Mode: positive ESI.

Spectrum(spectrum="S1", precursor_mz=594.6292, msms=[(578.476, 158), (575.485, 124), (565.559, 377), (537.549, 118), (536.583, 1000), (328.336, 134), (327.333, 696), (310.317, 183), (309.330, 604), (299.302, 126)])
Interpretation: Not annotated. RT 1199 s.

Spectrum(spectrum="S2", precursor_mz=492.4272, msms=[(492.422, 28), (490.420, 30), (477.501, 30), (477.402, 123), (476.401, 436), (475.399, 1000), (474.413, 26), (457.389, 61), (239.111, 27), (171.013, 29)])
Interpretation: Losses from the precursor: NH3 to 475.399. Ranked ion formulas (unconfirmed): C27H58NO6+, score 0.78. Under C27H58NO6+: assigned ions: 475.399 C27H55O6+, 457.389 C27H53O5+. RT 1170 s.

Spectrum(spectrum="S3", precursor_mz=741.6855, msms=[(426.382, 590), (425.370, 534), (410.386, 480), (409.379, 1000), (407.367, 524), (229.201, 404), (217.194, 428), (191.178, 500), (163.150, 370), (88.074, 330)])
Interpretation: By mass alone: 163.150 C12H19+, 88.074 C4H10NO+. RT 1052 s.

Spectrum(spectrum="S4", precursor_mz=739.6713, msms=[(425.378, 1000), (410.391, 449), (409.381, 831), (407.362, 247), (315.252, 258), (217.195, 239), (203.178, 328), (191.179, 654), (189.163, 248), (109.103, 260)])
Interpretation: Ion formula probably C48H87N2O3+. This ion alone may not settle the call. Estimated probability 0.83. RT 1132 s.
Peaks:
m/z 109.103 C8H13+
m/z 189.163 C14H21+
m/z 191.179 C14H23+
m/z 203.178 C15H23+
m/z 217.195 C16H25+

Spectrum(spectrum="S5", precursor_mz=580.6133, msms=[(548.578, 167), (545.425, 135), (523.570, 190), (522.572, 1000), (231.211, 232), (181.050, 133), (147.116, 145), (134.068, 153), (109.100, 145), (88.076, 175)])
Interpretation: By mass alone: 88.076 C4H10NO+. RT 1119 s.

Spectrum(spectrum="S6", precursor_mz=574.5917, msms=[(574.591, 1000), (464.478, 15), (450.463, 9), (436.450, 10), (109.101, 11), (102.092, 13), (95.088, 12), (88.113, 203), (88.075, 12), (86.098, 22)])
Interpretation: Ranked ion formulas (unconfirmed): C39H76NO+, score 0.55. Under C39H76NO+: peaks explained: 464.478 C31H62NO+, 450.463 C30H60NO+, 436.450 C29H58NO+, 109.101 C8H13+, 102.092 C5H12NO+, 88.113 C5H14N+, 88.075 C4H10NO+. RT 1152 s.

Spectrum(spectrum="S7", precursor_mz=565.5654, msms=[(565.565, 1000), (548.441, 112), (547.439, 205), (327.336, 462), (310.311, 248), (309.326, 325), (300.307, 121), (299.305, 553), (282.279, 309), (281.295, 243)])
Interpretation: Tentatively N-[2-(hexadecanoylamino)ethyl]octadecanamide, CCCCCCCCCCCCCCCCCC(=O)NCCNC(=O)CCCCCCCCCCCCCCC or a related isomer (C36H72N2O2, [M+H]+). Estimated probability 0.70. RT 1065 s.
Structure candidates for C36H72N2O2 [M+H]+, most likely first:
0.70 N-[2-(hexadecanoylamino)ethyl]octadecanamide, CCCCCCCCCCCCCCCCCC(=O)NCCNC(=O)CCCCCCCCCCCCCCC
0.30 something else
Peaks:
m/z 281.295 C18H37N2+
m/z 282.279 C18H36NO+
m/z 299.305 C18H39N2O+
m/z 309.326 C20H41N2+
m/z 310.311 C20H40NO+
m/z 327.336 C20H43N2O+
m/z 565.565 C36H73N2O2+ (precursor)

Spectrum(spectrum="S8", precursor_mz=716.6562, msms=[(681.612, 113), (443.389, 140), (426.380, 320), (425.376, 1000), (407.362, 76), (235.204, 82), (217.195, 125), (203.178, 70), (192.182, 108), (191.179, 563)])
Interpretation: Ion formula probably C46H86NO4+. This ion alone may not settle the call. Much of the strong signal is not assigned to this ion. RT 1139 s.

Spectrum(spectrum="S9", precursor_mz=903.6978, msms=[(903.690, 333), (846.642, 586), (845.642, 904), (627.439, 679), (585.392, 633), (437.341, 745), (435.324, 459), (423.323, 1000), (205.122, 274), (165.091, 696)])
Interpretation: No annotation. RT 1189 s.

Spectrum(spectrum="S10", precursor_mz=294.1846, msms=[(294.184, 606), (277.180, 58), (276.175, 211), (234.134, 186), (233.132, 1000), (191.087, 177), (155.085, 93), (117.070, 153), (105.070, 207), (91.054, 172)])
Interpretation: [M+H]+ of C20H23NO, probably Amitriptylinoxide, C[N+](C)([O-])CCC=C1c2ccccc2CCc2ccccc21. Likely class: Dibenzocycloheptenes. Estimated probability 0.81. RT 35 s.
Structure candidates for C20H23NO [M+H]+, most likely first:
0.81 Amitriptylinoxide, C[N+](C)([O-])CCC=C1c2ccccc2CCc2ccccc21
0.19 something else
Peaks:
m/z 91.054 C7H7+ benzyl/tropylium
m/z 105.070 C8H9+ loss of C12H15NO
m/z 117.070 C9H9+ loss of C11H15NO
m/z 155.085 C12H11+ loss of C8H13NO
m/z 191.087 C15H11+ loss of C5H13NO
m/z 233.132 C18H17+ loss of C2H7NO
m/z 276.175 C20H22N+ loss of H2O
m/z 294.184 C20H24NO+ (precursor)

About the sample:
Mass spectrometer: Maxis II q-TOF
Study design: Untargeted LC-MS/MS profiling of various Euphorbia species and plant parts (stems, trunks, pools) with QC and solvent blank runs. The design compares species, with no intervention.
Sample metadata: run type: blank
Dataset: Various plant parts
